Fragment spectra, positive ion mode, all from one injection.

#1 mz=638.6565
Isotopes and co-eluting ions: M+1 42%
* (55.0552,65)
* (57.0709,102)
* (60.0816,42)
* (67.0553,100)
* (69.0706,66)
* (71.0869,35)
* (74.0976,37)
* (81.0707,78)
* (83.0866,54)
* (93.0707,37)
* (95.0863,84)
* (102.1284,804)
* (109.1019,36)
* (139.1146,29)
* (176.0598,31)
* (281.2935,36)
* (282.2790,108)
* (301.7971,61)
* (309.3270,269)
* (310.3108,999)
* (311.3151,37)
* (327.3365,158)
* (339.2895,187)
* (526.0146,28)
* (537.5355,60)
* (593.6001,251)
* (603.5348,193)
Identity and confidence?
Small ions: 102.1284 C6H16N+, 95.0863 C7H11+, 83.0866 C6H11+, 81.0707 C6H9+, 69.0706 C5H9+. Retention time: 444 s. CE 40.

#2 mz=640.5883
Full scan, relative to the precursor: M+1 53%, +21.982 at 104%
* (55.0553,284) <C4H7+>
* (57.0709,411) <C4H9+>
* (67.0552,263) <C5H7+>
* (69.0712,300) <C5H9+>
* (71.0867,318) <C5H11+>
* (81.0710,295) <C6H9+>
* (83.0866,265) <C6H11+>
* (85.1022,231) <C6H13+>
* (95.0863,357) <C7H11+>
* (107.9769,202)
* (213.8779,199)
* (301.7692,372)
* (301.8108,578)
* (311.3159,279)
* (312.3183,214)
* (339.2912,663) <C21H39O3+>
* (341.3068,642) <C21H41O3+>
* (584.3355,236)
* (595.5927,238)
* (605.5565,999)
What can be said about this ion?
The ion is C39H78NO5+. Retention time: 442 s. CE 40.

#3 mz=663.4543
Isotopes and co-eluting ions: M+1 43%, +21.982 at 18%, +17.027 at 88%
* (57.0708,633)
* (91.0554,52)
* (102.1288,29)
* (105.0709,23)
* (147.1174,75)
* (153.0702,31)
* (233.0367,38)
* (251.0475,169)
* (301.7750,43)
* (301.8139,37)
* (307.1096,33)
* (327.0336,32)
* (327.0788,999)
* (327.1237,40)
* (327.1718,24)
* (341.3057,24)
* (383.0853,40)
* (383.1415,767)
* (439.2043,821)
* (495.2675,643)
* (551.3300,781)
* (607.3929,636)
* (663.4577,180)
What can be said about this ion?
Small ions: 147.1174 C11H15+, 91.0554 C7H7+. Retention time: 468 s. CE 40.

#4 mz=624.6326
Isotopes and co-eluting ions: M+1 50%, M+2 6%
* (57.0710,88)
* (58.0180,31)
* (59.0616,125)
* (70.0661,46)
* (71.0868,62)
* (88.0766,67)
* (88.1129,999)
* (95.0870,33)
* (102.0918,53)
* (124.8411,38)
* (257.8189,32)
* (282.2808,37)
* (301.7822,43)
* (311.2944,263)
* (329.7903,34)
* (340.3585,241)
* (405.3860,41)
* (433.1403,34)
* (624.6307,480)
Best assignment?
Small ions: 102.0918 C5H12NO+, 88.1129 C5H14N+, 88.0766 C4H10NO+. Retention time: 464 s. CE 40.

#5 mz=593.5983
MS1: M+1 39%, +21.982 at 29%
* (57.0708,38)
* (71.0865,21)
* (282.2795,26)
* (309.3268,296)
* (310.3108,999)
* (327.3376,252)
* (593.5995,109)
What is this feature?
Best ion formula, uncertain: C38H77N2O2+. This spectrum alone may not be enough to confirm it. Retention time: 444 s. CE 40.

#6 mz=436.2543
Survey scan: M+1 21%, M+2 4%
* (69.0343,118) <C4H5O+>
* (113.0603,999) <C6H9O2+>
* (301.7850,56)
Best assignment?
Ion C20H38NO9+, likely [M+NH4]+ of C20H34O9; structure open. Retention time: 458 s. CE 40.
Structure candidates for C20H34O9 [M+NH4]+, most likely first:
- C=C(C)C(=O)OCCOCCOCCOCCOCCOCCOC(=O)C(=C)C (0.57)
- none of these (0.43)

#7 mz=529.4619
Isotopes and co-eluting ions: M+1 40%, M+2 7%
* (55.0551,46) <C4H7+>
* (57.0708,786) <C4H9+>
* (69.0708,38)
* (71.0865,250) <C5H11+>
* (83.0863,59) <C6H11+>
* (85.1020,81) <C6H13+>
* (97.1017,58) <C7H13+>
* (105.0707,44) <C8H9+>
* (107.0495,74) <C7H7O+>
* (131.0864,43) <C10H11+>
* (133.1011,105) <C10H13+>
* (146.0735,39)
* (147.0447,48) <C9H7O2+>
* (149.0599,120) <C9H9O2+>
* (159.0809,96) <C11H11O+>
* (159.1173,79) <C12H15+>
* (161.0964,999) <C11H13O+>
* (163.1120,61) <C11H15O+>
* (165.0551,39)
* (167.0712,62) <C9H11O3+>
* (175.1120,88) <C12H15O+>
* (179.1072,177) <C11H15O2+>
* (183.1172,83) <C14H15+>
* (201.1278,115) <C14H17O+>
* (203.1070,220) <C13H15O2+>
* (203.1425,85)
* (217.1590,286)
* (219.1748,557)
* (231.1757,76) <C16H23O+>
* (233.1902,54)
* (235.1698,519)
* (259.1704,243) <C17H23O2+>
* (277.1815,40) <C17H25O3+>
* (417.3386,56) <C27H45O3+>
* (487.4518,232)
* (529.4630,637) <C35H61O3+ precursor>
Which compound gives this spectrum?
Best ion formula, uncertain: C35H61O3+. Retention time: 443 s. CE 40.
Structure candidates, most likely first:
- CCCCCCCCCCCCCCCCCCOC(=O)CC(O)c1cc(C(C)(C)C)c(O)c(C(C)(C)C)c1 as [M+H-H2O]+ (0.30)
- CCCCCCCCCCCCCCCCCCOC(=O)C=Cc1cc(C(C)(C)C)c(O)c(C(C)(C)C)c1 as [M+H]+ (0.12)
- none of these (0.58)

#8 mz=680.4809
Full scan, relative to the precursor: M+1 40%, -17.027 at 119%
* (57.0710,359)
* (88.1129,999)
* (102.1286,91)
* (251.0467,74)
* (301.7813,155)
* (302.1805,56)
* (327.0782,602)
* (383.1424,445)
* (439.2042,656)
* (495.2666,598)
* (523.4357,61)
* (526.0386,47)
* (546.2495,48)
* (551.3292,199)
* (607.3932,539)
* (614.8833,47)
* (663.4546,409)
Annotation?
Best ion formula, uncertain: C42H67NO4P+. Retention time: 466 s. CE 40.

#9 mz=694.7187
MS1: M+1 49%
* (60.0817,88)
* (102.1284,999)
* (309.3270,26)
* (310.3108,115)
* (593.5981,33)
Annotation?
Ranked ion formulas (unconfirmed): C44H92N3O2+ (59% of fragment height). Assuming C44H92N3O2+: assigned ions: 102.1284 C6H16N+, 60.0817 C3H10N+. Retention time: 444 s. CE 40.

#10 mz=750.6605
* (85.1021,24)
* (88.1129,999) <C5H14N+>
* (102.1284,98) <C6H16N+>
Annotation?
Best ion formula, uncertain: C46H88NO6+. The spectrum may be mixed. Retention time: 441 s. CE 40.

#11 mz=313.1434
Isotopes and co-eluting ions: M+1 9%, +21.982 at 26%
* (57.0708,90) <C4H9+>
* (65.0394,37)
* (91.0551,999) <C7H7+>
* (131.9473,40)
* (147.0383,36)
* (149.0236,321) <C8H5O3+>
* (159.0207,85)
* (215.0841,82)
* (233.1868,32)
* (301.7905,74)
Annotation?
[M+H]+ of C19H20O4; probably Benzyl butyl phthalate, CCCCOC(=O)c1ccccc1C(=O)OCc1ccccc1 or a near isomer. Class: Benzene and substituted derivatives. Retention time: 455 s. CE 40.
Structure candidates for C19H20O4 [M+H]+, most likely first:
- Benzyl butyl phthalate, CCCCOC(=O)c1ccccc1C(=O)OCc1ccccc1 (0.81)
- none of these (0.19)

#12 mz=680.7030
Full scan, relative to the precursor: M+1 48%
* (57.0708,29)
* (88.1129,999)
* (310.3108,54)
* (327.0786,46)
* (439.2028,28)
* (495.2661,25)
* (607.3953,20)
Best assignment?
Small ions: 88.1129 C5H14N+. Ranked ion formulas (unconfirmed): C43H90N3O2+ (39% of fragment height). Retention time: 444 s. CE 40.

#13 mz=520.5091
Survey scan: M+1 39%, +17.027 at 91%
* (55.0552,230) <C4H7+>
* (56.0505,52) <C3H6N+>
* (57.0708,98) <C4H9+>
* (67.0552,290) <C5H7+>
* (69.0710,213) <C5H9+>
* (71.0867,77) <C5H11+>
* (79.0553,157) <C6H7+>
* (81.0710,209) <C6H9+>
* (82.0662,191) <C5H8N+>
* (83.0865,154) <C6H11+>
* (88.1135,46) <C5H14N+>
* (89.0607,62)
* (91.8761,44)
* (93.0709,200) <C7H9+>
* (95.0865,128) <C7H11+>
* (97.1021,65) <C7H13+>
* (102.1287,111) <C6H16N+>
* (107.0863,90) <C8H11+>
* (109.1016,64) <C8H13+>
* (121.1020,103) <C9H13+>
* (252.2714,49)
* (256.2642,74)
* (264.2688,999)
* (280.2649,312) <C18H34NO+>
* (282.2810,101) <C18H36NO+>
* (301.7991,177)
* (484.6823,46)
* (502.4986,523)
* (520.5120,768) <C34H66NO2+ precursor>
Best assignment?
The ion is C34H66NO2+. Retention time: 441 s. CE 40.

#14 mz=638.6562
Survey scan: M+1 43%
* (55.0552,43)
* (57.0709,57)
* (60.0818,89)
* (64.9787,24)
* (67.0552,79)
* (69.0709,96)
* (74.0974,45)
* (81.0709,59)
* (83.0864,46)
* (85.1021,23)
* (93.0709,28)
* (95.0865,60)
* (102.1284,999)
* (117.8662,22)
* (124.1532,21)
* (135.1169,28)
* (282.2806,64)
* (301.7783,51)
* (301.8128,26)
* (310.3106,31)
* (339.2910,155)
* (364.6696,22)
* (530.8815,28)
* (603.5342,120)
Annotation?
Small ions: 102.1284 C6H16N+, 95.0865 C7H11+, 81.0709 C6H9+, 69.0709 C5H9+, 67.0552 C5H7+. Ranked ion formulas (unconfirmed): C40H84N3O2+ (61% of fragment height). Retention time: 467 s. CE 40.

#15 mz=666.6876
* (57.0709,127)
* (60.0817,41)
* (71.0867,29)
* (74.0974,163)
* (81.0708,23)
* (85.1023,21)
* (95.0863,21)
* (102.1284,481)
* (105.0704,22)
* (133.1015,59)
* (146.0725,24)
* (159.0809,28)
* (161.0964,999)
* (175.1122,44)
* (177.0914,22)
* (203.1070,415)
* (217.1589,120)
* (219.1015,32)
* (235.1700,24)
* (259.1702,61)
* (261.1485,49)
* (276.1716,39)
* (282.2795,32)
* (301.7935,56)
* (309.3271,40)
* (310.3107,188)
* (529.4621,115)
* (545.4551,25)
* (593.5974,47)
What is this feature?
Small ions: 102.1284 C6H16N+, 74.0974 C4H12N+. The spectrum may be mixed. Retention time: 443 s. CE 40.

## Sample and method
Acquired on: Thermo Q Exactive HF hybrid Orbitrap
Run type: blank
Dataset: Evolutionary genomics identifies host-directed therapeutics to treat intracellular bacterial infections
